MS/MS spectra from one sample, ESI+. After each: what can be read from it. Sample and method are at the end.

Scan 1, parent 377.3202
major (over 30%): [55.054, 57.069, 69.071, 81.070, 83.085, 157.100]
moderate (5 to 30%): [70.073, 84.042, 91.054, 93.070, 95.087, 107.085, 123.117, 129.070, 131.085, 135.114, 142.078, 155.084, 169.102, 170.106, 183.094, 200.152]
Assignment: Tentative composition C28H41+. The call may need more than this one scan. tR 22.1 min.
Peak formulas, by exact mass: 55.054 = C4H7+ | 57.069 = C4H9+ | 69.071 = C5H9+ | 81.070 = C6H9+ | 83.085 = C6H11+ | 91.054 = C7H7+ | 93.070 = C7H9+ | 95.087 = C7H11+ | 107.085 = C8H11+ | 123.117 = C9H15+ | 129.070 = C10H9+ | 131.085 = C10H11+ | 142.078 = C11H10+• | 169.102 = C13H13+

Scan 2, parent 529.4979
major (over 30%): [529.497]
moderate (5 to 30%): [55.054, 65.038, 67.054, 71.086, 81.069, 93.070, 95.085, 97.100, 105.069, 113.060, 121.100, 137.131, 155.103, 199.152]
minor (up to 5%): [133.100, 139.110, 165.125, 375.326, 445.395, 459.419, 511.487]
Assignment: Tentative composition C36H65O2+. tR 22.3 min.

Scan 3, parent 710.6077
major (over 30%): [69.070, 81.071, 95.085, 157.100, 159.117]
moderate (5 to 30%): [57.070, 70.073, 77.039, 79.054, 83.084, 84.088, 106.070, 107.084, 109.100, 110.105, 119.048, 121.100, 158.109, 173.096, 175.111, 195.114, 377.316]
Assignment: Fragments with one fitting formula: 159.117 C12H15+, 79.054 C6H7+, 69.070 C5H9+, 57.070 C4H9+. tR 22.3 min.

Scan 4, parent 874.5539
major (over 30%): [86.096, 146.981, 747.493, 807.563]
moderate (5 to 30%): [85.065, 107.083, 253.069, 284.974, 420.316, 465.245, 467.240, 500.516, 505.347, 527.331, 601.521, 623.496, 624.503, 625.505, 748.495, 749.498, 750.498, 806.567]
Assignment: Fragments with one fitting formula: 86.096 C5H12N+, 85.065 C5H9O+. Possible markers: 86.096 (leucine or isoleucine immonium). tR 22.4 min.

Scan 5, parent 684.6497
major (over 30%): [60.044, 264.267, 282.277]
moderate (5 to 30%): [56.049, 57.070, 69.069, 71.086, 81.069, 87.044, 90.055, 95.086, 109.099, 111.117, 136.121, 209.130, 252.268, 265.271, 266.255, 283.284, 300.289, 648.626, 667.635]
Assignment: Likely formula C42H85NO5 ([M+H]+, ion C42H86NO5+). Likely class: Sphingolipids. A better scan would help confirm this. tR 22.6 min.
Peak formulas, by exact mass: 56.049 = C3H6N+ | 57.070 = C4H9+ | 60.044 = C2H6NO+ | 69.069 = C5H9+ | 71.086 = C5H11+ | 87.044 = C4H7O2+ | 90.055 = C3H8NO2+ | 95.086 = C7H11+ | 111.117 = C8H15+ | 300.289 = C18H38NO2+

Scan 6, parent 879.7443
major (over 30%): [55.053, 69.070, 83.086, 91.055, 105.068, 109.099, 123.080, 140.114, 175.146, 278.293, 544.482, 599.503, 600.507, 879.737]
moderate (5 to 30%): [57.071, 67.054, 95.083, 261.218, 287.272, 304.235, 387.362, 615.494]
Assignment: Fragments with one fitting formula: 123.080 C8H11O+, 83.086 C6H11+, 69.070 C5H9+. tR 22.7 min.

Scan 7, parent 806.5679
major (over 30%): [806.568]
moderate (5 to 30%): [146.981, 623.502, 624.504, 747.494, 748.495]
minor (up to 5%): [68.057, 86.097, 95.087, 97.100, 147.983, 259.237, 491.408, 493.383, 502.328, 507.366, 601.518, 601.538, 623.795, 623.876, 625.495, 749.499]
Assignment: Tentative composition C44H82NNaO8P+. Likely class: Glycerophospholipids. tR 22.8 min.
Peak formulas, by exact mass: 86.097 = C5H12N+ | 97.100 = C7H13+ | 146.981 = C2H5NaO4P+ | 491.408 = C29H56NaO4+ | 747.494 = C41H73NaO8P+ | 806.568 = precursor

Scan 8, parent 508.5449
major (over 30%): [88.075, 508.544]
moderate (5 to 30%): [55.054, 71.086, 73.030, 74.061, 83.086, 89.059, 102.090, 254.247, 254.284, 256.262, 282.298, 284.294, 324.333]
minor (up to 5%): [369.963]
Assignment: [M+H]+ of C34H69NO; a weak lead is N-hexadecyloctadecanamide, CCCCCCCCCCCCCCCCCC(=O)NCCCCCCCCCCCCCCCC or something close to it. tR 22.9 min.
Peak formulas, by exact mass: 55.054 = C4H7+ | 71.086 = C5H11+ | 74.061 = C3H8NO+ | 83.086 = C6H11+ | 88.075 = C4H10NO+ | 254.247 = C16H32NO+ | 254.284 = C17H36N+ | 508.544 = precursor
Possible structures for C34H69NO [M+H]+ (probability): 0.17 N-octadecylhexadecanamide, CCCCCCCCCCCCCCCCCCNC(=O)CCCCCCCCCCCCCCC | 0.06 N-hexadecyloctadecanamide, CCCCCCCCCCCCCCCCCC(=O)NCCCCCCCCCCCCCCCC | 0.77 something else

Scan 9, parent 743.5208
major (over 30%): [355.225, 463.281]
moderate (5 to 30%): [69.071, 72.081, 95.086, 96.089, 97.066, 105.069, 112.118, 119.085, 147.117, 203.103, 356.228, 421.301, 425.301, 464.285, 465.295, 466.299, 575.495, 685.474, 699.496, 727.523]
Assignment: Fragments with one fitting formula: 147.117 C11H15+, 72.081 C4H10N+. tR 22.9 min.

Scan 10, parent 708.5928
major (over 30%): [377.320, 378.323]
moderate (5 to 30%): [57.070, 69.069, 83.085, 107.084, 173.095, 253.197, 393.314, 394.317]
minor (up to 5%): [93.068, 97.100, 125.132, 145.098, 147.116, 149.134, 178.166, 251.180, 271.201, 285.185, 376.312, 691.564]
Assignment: Likely formula C46H74O4 ([M+NH4]+, ion C46H78NO4+). Likely class: Steroids and steroid derivatives. tR 22.9 min.
Peak formulas, by exact mass: 57.070 = C4H9+ | 69.069 = C5H9+ | 83.085 = C6H11+ | 125.132 = C9H17+ | 251.180 = C19H23+ | 285.185 = C19H25O2+ | 377.320 = C28H41+ | 393.314 = C28H41O+

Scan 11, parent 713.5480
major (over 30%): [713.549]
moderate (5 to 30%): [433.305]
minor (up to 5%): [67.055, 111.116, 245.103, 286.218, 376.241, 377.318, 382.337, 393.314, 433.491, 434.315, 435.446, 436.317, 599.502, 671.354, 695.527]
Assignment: Composition C46H74NaO4+; not identified further. Another ion of the same compound would help confirm this. tR 23.0 min.

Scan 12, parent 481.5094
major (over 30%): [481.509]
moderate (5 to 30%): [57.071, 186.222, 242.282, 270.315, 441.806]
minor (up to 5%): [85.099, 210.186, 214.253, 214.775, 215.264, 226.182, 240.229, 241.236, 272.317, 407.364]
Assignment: Composition C31H65N2O+; not identified further. A better scan would help confirm this. tR 23.2 min.

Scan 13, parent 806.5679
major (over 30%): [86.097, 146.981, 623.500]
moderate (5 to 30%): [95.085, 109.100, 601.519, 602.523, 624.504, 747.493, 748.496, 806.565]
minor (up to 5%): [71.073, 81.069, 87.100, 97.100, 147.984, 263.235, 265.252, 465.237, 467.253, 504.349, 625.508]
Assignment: Likely formula C44H82NO8P ([M+Na]+, ion C44H82NNaO8P+). Likely class: Glycerophospholipids. tR 23.3 min.
Peak formulas, by exact mass: 81.069 = C6H9+ | 86.097 = C5H12N+ | 95.085 = C7H11+ | 146.981 = C2H5NaO4P+ | 601.519 = C39H69O4+ | 747.493 = C41H73NaO8P+ | 806.565 = precursor

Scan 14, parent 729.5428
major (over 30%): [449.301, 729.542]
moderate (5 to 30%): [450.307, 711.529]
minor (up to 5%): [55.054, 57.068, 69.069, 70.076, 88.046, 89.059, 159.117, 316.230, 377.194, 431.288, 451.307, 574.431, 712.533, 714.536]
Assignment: Fragments with one fitting formula: 159.117 C12H15+, 55.054 C4H7+. tR 23.3 min.

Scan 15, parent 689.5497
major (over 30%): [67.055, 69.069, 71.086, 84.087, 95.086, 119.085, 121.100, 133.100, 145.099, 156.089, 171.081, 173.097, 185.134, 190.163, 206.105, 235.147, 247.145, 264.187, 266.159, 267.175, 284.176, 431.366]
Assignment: Fragments with one fitting formula: 71.086 C5H11+, 67.055 C5H7+. tR 23.4 min.

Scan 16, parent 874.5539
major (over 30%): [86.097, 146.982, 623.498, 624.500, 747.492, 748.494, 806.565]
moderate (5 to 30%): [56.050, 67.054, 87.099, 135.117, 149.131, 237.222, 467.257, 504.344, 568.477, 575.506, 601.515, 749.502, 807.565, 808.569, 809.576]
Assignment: Fragments with one fitting formula: 135.117 C10H15+, 67.054 C5H7+, 56.050 C3H6N+. tR 23.6 min.

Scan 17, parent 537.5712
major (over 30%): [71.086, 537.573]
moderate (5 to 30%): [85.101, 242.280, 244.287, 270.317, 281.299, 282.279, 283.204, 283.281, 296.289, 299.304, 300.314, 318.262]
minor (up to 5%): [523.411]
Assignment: Fragments with one fitting formula: 85.101 C6H13+, 71.086 C5H11+. tR 23.6 min.

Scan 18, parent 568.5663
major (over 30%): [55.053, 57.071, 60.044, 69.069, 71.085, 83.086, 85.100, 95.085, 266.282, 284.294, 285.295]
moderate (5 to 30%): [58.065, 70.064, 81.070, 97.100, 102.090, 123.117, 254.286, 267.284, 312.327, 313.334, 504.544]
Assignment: Composition C36H74NO3+; not identified further. tR 23.9 min.

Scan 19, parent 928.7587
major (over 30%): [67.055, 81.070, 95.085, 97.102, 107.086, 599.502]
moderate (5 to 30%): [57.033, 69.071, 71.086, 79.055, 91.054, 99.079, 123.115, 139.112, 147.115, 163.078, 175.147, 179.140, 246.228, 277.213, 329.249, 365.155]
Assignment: Tentative composition C57H102NO8+. tR 24.1 min.
Peak formulas, by exact mass: 57.033 = C3H5O+ | 67.055 = C5H7+ | 69.071 = C5H9+ | 71.086 = C5H11+ | 79.055 = C6H7+ | 81.070 = C6H9+ | 91.054 = C7H7+ | 95.085 = C7H11+ | 97.102 = C7H13+ | 107.086 = C8H11+ | 139.112 = C9H15O+

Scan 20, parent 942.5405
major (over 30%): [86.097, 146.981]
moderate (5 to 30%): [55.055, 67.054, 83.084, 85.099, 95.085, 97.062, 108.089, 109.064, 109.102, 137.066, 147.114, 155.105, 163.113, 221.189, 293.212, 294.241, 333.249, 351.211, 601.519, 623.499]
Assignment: Fragments with one fitting formula: 109.102 C8H13+, 86.097 C5H12N+, 55.055 C4H7+. Possible markers: 86.097 (leucine or isoleucine immonium). tR 24.2 min.

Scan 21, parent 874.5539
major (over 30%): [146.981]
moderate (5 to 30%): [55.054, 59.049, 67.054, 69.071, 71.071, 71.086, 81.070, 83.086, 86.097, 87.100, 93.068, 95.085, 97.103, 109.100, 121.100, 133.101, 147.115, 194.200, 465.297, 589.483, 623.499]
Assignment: Fragments with one fitting formula: 86.097 C5H12N+, 83.086 C6H11+, 81.070 C6H9+, 67.054 C5H7+, 59.049 C3H7O+, 55.054 C4H7+. Possible markers: 86.097 (leucine or isoleucine immonium). tR 24.6 min.

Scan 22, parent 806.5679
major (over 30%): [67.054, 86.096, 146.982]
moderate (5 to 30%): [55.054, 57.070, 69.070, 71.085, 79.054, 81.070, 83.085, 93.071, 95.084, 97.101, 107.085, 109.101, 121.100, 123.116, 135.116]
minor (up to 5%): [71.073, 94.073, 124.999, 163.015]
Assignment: Likely formula C44H82NO8P ([M+Na]+, ion C44H82NNaO8P+). Likely class: Glycerophospholipids. tR 24.6 min.
Peak formulas, by exact mass: 55.054 = C4H7+ | 57.070 = C4H9+ | 67.054 = C5H7+ | 69.070 = C5H9+ | 71.085 = C5H11+ | 79.054 = C6H7+ | 81.070 = C6H9+ | 83.085 = C6H11+ | 86.096 = C5H12N+ | 93.071 = C7H9+ | 97.101 = C7H13+ | 107.085 = C8H11+ | 109.101 = C8H13+ | 135.116 = C10H15+ | 146.982 = C2H5NaO4P+

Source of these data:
Organism: Tolypocladium inflatum
Mass spectrometer: 6545 Q-TOF LC/MS
Study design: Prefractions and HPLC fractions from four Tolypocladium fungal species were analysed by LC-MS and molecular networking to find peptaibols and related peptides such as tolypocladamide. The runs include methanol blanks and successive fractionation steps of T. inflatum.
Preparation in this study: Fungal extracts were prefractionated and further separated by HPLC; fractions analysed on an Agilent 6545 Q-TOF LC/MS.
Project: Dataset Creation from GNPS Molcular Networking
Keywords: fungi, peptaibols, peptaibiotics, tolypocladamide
